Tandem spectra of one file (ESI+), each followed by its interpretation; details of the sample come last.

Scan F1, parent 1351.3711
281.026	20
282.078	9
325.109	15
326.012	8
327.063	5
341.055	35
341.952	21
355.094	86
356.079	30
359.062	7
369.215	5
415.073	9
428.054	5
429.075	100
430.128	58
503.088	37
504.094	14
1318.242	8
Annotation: Reads as siloxane background ion. A better scan would help confirm this. RT 26.3 min.

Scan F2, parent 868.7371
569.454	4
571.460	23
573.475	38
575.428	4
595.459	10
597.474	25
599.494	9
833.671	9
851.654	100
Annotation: Ion formula C55H98NO6+; adduct and structure open. A better scan would help confirm this. Some main peaks are unassigned, so the spectrum may be mixed. RT 26.4 min.

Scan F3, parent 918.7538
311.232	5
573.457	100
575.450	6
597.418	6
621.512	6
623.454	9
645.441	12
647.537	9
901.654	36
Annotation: Ion formula probably C59H100NO6+. RT 26.4 min.

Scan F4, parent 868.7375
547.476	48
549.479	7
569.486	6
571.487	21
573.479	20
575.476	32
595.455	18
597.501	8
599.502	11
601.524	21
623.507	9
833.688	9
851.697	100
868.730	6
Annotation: Ion formula C55H98NO6+; adduct and structure open. RT 26.5 min.

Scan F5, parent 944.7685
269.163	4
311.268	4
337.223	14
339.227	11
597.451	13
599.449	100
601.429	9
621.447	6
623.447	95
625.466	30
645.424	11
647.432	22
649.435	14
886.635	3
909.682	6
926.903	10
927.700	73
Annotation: Ion formula probably C61H102NO6+. Some main peaks are unassigned, so the spectrum may be mixed. RT 26.5 min.

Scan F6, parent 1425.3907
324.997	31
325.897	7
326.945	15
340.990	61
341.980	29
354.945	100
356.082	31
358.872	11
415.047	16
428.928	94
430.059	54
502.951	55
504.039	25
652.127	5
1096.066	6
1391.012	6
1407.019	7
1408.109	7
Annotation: Reads as siloxane background ion. A better scan would help confirm this. RT 26.6 min.

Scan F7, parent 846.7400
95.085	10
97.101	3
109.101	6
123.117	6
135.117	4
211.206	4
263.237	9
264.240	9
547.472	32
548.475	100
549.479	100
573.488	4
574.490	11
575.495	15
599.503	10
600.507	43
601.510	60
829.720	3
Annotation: Ion formula probably C53H98NO6+. The selected precursor is its M+2 isotope peak. RT 26.6 min.

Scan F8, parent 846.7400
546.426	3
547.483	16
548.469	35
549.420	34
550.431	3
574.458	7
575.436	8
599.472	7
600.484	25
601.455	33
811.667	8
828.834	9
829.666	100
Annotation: Ion formula probably C53H98NO6+. The selected precursor is its M+2 isotope peak. RT 26.6 min.

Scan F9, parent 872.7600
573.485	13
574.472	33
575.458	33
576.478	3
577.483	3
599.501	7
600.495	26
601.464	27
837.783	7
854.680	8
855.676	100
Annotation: Ion formula probably C55H100NO6+. The selected precursor is its M+2 isotope peak. RT 26.7 min.

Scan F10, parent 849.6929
95.085	1 C7H11+
109.101	1 C8H13+
123.117	1 C9H15+
211.206	1
263.237	1 C18H31O+
303.229	1 C18H32NaO2+
545.456	1 C35H61O4+
547.472	14 C35H63O4+
549.487	1 C35H65O4+
567.439	1
569.455	16
571.469	1 C35H64NaO4+
573.488	2 C37H65O4+
593.452	1 C37H62NaO4+
595.471	2
599.503	7 C39H67O4+
621.486	10 C39H66NaO4+
849.693	100 C53H94NaO6+ (precursor)
Annotation: Ion formula probably C53H94NaO6+. RT 26.7 min.

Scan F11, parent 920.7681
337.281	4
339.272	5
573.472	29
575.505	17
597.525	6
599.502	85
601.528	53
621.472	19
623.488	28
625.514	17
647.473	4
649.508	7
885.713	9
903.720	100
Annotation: Ion formula C59H102NO6+; adduct and structure open. RT 26.7 min.

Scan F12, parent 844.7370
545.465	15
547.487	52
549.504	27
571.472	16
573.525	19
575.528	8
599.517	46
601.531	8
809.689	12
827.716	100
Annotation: Ion formula C53H98NO6+; adduct and structure open. RT 26.8 min.

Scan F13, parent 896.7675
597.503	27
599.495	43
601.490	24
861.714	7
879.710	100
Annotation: Ion formula probably C57H102NO6+. A better scan would help confirm this. Some main peaks are unassigned, so the spectrum may be mixed. RT 26.8 min.

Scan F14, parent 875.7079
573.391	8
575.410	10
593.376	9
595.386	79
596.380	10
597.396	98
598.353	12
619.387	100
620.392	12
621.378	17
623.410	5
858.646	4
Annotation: Ion formula C55H96NaO6+; adduct and structure open. A better scan would help confirm this. Some main peaks are unassigned, so the spectrum may be mixed. RT 26.9 min.

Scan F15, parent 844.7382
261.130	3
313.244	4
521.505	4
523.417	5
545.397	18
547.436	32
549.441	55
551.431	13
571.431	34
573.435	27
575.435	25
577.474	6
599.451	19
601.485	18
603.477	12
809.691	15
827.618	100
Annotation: Ion formula probably C53H98NO6+. RT 26.9 min.

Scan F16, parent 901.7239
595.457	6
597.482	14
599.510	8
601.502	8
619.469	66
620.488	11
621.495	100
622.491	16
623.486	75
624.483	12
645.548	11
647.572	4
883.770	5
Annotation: Ion formula probably C57H98NaO6+. This ion alone may not settle the call. RT 26.9 min.

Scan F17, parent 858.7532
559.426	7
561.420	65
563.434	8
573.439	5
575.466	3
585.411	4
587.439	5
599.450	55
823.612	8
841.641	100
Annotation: Ion formula C54H100NO6+; adduct and structure open. A better scan would help confirm this. Some main peaks are unassigned, so the spectrum may be mixed. RT 26.9 min.

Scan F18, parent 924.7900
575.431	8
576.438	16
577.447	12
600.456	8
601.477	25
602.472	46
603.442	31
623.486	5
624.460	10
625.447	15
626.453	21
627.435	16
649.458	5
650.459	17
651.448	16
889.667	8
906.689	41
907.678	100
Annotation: Ion formula probably C59H104NO6+. The selected precursor is its M+2 isotope peak. RT 27.0 min.

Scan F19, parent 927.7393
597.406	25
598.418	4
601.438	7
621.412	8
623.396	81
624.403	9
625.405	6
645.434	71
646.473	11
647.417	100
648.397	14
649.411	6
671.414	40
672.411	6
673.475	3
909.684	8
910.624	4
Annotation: Ion formula C59H100NaO6+; adduct and structure open. A better scan would help confirm this. Some main peaks are unassigned, so the spectrum may be mixed. RT 27.0 min.

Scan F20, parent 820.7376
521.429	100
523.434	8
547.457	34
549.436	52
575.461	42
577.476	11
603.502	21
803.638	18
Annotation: Ion formula probably C51H98NO6+. Some main peaks are unassigned, so the spectrum may be mixed. RT 27.0 min.

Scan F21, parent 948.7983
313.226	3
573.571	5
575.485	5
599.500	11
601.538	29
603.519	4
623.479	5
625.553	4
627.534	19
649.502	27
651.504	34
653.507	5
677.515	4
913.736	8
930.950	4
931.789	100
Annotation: Ion formula probably C61H106NO6+. RT 27.1 min.

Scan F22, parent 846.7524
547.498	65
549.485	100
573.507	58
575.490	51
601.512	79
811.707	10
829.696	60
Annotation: Ion formula C53H100NO6+; adduct and structure open. A better scan would help confirm this. RT 27.1 min.

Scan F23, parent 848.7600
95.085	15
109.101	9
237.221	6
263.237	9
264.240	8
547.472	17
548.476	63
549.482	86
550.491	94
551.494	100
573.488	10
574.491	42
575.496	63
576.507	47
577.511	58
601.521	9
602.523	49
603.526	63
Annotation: Ion formula C53H100NO6+; adduct and structure open. The selected precursor is its M+2 isotope peak. RT 27.1 min.

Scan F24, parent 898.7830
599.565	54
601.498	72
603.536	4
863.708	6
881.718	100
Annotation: Ion formula C57H104NO6+; adduct and structure open. A better scan would help confirm this. Some main peaks are unassigned, so the spectrum may be mixed. RT 27.2 min.

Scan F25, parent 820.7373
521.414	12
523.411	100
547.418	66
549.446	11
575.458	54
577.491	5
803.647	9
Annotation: Ion formula C51H98NO6+; adduct and structure open. A better scan would help confirm this. Some main peaks are unassigned, so the spectrum may be mixed. RT 27.2 min.

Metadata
Organism or sample type: Homo sapiens
Mass spectrometer: LTQ Velos ETD
Study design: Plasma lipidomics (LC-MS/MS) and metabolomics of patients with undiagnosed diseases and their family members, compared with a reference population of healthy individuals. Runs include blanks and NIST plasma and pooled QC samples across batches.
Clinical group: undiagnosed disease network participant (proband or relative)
Method: LC-MS/MS lipidomics, positive mode
Material: blood plasma
Data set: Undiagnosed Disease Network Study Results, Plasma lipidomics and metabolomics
